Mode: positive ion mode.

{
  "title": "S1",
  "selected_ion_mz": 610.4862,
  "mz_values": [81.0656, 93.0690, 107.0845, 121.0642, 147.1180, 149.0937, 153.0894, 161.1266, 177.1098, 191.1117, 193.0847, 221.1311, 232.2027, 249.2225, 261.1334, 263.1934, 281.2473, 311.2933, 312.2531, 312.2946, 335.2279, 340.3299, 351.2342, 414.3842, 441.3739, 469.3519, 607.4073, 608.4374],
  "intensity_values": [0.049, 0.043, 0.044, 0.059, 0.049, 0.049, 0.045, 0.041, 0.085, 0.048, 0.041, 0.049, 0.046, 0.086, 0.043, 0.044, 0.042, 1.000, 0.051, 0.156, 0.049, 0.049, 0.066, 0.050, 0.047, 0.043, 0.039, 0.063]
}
Tentatively CCCCCCCCCCCCCCCCCC(=O)OCCOCCOCCOCCOCCOCCOCCO or a related isomer (C32H64O9, [M+NH4]+). A better scan would help confirm this. It comes off at 568 s.
Peak formulas, by exact mass: 93.0690 C7H9+; 107.0845 C8H11+; 121.0642 C8H9O+; 193.0847 C11H13O3+; 221.1311 C17H17+; 261.1334 C12H21O6+; 281.2473 C18H33O2+; 311.2933 C20H39O2+; 312.2531 C18H34NO3+
Ranked candidates for C32H64O9 [M+NH4]+: CCCCCCCCCCCCCCCCCC(=O)OCCOCCOCCOCCOCCOCCOCCO: 53%; none of these: 47%

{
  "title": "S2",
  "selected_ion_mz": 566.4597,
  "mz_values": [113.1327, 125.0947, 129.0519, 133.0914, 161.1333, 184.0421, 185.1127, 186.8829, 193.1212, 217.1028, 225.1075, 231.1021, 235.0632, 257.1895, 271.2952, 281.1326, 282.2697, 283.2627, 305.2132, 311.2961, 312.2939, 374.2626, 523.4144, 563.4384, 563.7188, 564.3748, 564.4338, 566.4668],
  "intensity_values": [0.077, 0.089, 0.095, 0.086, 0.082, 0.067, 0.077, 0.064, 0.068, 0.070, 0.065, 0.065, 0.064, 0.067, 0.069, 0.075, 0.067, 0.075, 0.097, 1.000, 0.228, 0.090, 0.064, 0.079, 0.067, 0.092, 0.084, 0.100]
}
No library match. Formula: undetermined. Low-mass fragments fit 113.1327 C8H17+. It comes off at 571 s.

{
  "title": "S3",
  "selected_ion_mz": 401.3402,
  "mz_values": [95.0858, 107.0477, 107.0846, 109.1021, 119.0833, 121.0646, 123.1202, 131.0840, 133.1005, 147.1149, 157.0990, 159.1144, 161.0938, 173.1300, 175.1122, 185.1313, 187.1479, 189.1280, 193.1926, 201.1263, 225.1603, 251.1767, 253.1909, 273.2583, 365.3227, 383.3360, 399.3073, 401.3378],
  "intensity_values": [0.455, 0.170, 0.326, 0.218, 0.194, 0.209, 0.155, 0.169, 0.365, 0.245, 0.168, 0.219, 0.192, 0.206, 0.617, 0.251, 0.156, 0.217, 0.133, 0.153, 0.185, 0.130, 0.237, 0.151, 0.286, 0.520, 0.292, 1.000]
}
Composition C27H45O2+; not identified further. It comes off at 572 s.

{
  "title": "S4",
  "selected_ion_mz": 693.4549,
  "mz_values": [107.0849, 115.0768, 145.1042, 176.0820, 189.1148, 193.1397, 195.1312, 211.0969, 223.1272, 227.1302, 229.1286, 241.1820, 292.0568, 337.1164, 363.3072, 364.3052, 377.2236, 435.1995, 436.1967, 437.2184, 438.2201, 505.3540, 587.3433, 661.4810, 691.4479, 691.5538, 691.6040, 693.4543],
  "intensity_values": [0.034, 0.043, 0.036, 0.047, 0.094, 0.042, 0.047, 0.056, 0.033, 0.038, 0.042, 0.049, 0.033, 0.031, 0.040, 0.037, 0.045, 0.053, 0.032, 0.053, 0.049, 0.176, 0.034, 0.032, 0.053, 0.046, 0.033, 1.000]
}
Composition C37H66NaO10+; not identified further. A better scan would help confirm this. It comes off at 573 s.

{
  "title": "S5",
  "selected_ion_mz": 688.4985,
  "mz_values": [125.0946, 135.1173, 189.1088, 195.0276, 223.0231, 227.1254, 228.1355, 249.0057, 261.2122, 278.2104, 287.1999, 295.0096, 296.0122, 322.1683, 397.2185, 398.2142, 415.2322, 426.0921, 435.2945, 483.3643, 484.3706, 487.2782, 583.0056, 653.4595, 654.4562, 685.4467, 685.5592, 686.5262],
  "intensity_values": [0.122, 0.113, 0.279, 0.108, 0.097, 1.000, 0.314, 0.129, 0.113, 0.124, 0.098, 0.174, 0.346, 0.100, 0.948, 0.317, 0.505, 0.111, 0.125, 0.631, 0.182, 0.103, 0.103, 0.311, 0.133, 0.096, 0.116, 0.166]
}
Composition C37H70NO10+; not identified further. A better scan would help confirm this. It comes off at 573 s.

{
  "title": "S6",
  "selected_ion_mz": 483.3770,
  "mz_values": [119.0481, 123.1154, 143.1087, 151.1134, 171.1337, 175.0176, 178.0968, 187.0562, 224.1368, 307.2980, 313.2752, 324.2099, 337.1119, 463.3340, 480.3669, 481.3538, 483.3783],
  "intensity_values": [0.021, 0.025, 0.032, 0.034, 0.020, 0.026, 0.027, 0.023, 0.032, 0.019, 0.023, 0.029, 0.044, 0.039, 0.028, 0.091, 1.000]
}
Best ion formula, uncertain: C30H52NaO3+. A better scan would help confirm this. It comes off at 575 s.

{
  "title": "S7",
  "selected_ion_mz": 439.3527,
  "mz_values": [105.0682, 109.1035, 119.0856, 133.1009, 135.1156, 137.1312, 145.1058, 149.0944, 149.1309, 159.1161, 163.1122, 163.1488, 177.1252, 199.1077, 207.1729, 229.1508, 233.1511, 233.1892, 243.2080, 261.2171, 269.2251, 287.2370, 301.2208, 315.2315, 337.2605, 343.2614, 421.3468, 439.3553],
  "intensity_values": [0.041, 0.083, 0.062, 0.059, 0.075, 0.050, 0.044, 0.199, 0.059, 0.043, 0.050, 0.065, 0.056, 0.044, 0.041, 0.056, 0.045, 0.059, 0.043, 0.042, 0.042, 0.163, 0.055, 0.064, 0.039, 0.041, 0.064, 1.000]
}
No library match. Formula: undetermined. Low-mass fragments fit 159.1161 C12H15+, 135.1156 C10H15+, 133.1009 C10H13+, 119.0856 C9H11+. It comes off at 576 s.

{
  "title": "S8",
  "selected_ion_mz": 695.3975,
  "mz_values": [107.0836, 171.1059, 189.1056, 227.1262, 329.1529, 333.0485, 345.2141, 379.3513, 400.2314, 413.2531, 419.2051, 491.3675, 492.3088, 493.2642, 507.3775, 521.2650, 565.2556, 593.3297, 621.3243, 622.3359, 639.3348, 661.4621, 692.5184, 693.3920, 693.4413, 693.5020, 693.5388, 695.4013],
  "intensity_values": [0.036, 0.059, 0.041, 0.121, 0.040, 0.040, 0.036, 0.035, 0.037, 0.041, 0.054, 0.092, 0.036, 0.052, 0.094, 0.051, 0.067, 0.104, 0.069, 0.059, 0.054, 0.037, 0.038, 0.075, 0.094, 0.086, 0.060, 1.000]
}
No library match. Formula: undetermined. Neutral losses: C4H8 to 639.3348. It comes off at 579 s.

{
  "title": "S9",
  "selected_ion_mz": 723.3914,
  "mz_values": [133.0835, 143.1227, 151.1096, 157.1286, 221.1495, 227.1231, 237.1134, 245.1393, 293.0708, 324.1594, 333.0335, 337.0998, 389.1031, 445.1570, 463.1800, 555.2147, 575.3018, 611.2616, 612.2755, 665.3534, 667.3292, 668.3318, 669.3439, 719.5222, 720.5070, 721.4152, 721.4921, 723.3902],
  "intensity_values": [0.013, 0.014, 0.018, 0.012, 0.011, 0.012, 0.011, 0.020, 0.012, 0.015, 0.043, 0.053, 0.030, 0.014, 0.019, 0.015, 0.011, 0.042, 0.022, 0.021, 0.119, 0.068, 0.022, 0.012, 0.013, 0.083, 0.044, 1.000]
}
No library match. Formula: undetermined. Neutral losses: C4H8 to 667.3292. It comes off at 580 s.

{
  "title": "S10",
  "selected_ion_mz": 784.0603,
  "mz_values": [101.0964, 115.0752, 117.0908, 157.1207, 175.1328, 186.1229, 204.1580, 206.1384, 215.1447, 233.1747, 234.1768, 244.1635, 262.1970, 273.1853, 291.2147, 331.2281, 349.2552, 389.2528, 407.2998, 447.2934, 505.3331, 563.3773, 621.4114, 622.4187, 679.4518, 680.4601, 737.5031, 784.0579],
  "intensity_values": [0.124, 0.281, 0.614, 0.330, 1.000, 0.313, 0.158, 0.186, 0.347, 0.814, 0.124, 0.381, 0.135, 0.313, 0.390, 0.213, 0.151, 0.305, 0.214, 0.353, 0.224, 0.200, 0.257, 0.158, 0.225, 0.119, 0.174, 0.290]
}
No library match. Formula: undetermined. Low-mass fragments fit 117.0908 C6H13O2+, 115.0752 C6H11O2+, 101.0964 C6H13O+. It comes off at 581 s.

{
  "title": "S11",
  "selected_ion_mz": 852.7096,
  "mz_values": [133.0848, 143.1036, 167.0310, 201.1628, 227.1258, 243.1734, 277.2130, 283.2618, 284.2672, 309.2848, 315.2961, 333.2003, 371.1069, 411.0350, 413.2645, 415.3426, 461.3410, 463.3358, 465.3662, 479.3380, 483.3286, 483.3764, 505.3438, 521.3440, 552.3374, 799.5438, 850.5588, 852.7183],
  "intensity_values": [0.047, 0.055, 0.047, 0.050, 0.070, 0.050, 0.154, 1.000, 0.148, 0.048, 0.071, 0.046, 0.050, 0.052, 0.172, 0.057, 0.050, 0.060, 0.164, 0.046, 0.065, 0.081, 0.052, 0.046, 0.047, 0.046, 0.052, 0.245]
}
Best ion formula, uncertain: C54H94NO6+. It comes off at 583 s.
Peak formulas, by exact mass: 201.1628 C15H21+; 243.1734 C17H23O+; 283.2618 C18H35O2+; 461.3410 C32H45O2+; 463.3358 C35H43+

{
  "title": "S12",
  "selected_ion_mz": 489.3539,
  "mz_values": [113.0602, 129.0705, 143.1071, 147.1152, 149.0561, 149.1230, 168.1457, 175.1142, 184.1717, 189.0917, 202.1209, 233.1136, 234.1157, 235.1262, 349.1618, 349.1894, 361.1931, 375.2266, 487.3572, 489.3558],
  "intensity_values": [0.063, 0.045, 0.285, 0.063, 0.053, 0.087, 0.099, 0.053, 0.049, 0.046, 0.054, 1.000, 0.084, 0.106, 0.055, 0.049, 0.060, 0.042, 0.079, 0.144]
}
C28H50NaO5+; most likely C28H50O5 as [M+Na]+. No structure assigned. A better scan would help confirm this. It comes off at 584 s.
Peak formulas, by exact mass: 113.0602 C6H9O2+; 143.1071 C8H15O2+; 149.0561 C7H10NaO2+; 233.1136 C12H18NaO3+; 489.3558 precursor

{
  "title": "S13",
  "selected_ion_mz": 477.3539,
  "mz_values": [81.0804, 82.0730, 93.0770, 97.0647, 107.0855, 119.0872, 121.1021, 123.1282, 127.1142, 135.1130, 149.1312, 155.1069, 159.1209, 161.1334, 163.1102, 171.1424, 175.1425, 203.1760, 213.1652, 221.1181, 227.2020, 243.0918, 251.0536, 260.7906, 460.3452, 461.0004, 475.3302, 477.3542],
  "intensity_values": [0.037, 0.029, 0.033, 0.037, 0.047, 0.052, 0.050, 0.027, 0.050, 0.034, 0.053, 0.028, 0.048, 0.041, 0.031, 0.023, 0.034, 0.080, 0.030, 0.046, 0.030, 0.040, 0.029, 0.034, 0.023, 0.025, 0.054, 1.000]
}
Best ion formula, uncertain: C29H49O5+. A better scan would help confirm this. It comes off at 585 s.

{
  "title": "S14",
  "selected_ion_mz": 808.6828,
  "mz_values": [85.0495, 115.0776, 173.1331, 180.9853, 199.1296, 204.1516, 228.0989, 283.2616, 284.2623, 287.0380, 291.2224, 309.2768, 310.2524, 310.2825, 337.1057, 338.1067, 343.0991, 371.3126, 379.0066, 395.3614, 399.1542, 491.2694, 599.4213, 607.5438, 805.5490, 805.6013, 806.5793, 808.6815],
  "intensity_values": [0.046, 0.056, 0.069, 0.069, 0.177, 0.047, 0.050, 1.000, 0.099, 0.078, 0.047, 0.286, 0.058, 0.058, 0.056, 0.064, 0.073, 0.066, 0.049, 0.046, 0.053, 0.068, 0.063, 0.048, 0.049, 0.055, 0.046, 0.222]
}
Tentatively CCCCCCCCCCCCCCCC(=O)OCCOCCOCCOCCOCCOCCOCCOCCOCCCCCCCCCCCCC or a related isomer (C45H90O10, [M+NH4]+). A better scan would help confirm this. It comes off at 587 s.
Peak formulas, by exact mass: 283.2616 C18H35O2+; 309.2768 C20H37O2+; 310.2524 C22H32N+; 371.3126 C22H43O4+; 808.6815 precursor
Ranked candidates for C45H90O10 [M+NH4]+: CCCCCCCCCCCCCCCC(=O)OCCOCCOCCOCCOCCOCCOCCOCCOCCCCCCCCCCCCC: 70%; none of these: 30%

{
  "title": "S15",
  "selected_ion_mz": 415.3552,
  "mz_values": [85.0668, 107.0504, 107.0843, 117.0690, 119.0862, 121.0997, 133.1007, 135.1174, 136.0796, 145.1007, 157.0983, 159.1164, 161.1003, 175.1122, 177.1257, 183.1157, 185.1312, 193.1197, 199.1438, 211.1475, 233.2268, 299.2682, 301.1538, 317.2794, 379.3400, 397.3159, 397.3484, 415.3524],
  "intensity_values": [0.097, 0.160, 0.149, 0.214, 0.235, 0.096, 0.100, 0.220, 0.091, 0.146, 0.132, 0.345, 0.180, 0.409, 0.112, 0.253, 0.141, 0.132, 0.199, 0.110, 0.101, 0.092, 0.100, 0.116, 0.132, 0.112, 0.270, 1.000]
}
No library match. Formula: undetermined. Low-mass fragments fit 159.1164 C12H15+, 145.1007 C11H13+, 133.1007 C10H13+, 117.0690 C9H9+. It comes off at 588 s.

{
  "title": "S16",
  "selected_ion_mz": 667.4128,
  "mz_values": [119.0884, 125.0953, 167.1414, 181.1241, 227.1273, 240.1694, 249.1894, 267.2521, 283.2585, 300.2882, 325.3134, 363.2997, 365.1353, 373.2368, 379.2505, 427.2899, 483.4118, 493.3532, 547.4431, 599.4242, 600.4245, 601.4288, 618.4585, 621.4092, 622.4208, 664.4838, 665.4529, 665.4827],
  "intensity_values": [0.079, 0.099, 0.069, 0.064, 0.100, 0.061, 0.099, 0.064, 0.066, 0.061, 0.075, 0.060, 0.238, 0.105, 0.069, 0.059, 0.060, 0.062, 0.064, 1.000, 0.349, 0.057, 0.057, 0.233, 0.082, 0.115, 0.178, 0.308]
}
Best ion formula, uncertain: C38H60NaO8+. A better scan would help confirm this. It comes off at 588 s.
Peak formulas, by exact mass: 125.0953 C8H13O+; 227.1273 C12H19O4+; 365.1353 C20H22NaO5+; 373.2368 C23H33O4+; 493.3532 C29H49O6+; 621.4092 C37H58NaO6+ (CH2O2 lost)

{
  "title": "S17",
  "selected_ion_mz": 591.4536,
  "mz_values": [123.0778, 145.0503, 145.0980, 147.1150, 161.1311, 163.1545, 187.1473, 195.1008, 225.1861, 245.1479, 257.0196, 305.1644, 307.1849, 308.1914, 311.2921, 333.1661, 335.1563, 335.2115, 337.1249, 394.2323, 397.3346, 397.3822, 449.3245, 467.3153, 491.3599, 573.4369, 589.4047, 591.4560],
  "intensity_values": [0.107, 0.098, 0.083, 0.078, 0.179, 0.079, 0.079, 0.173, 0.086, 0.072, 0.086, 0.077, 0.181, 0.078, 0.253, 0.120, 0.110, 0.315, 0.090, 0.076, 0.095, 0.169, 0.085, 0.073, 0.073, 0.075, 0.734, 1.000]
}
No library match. Formula: undetermined. Low-mass fragments fit 163.1545 C6H19N4O+. It comes off at 589 s.

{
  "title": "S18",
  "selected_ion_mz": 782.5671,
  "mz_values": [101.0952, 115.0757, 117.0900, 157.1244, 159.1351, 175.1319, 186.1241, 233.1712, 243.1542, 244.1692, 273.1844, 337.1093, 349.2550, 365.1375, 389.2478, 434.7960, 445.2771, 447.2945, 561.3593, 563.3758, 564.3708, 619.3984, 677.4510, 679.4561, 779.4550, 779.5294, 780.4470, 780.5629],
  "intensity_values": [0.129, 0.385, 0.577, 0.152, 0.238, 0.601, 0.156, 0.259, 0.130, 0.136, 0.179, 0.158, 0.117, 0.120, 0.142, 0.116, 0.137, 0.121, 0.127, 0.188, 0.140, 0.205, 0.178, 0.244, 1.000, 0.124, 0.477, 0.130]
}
Best ion formula, uncertain: C44H81NO8P+. It comes off at 590 s.

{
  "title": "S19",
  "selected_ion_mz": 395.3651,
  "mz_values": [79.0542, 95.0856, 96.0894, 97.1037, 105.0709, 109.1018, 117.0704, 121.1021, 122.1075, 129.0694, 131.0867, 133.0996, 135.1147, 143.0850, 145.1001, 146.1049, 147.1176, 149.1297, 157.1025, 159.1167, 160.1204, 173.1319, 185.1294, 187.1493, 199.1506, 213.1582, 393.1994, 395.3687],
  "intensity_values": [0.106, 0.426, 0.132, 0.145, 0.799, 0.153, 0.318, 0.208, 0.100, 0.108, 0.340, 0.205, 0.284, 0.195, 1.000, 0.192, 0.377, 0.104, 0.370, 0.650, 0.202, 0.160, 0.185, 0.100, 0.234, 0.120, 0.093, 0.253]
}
Best ion formula, uncertain: C29H47+. It comes off at 591 s.

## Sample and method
Organism or sample type: Homo sapiens
MS platform: maXis
Study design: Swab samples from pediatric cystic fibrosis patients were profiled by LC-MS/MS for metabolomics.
Clinical group: pediatric cystic fibrosis
Method: maXis LC-MS/MS
Data set: Pediatric CF samples
Keywords: Cystic fibrosis, pediatric
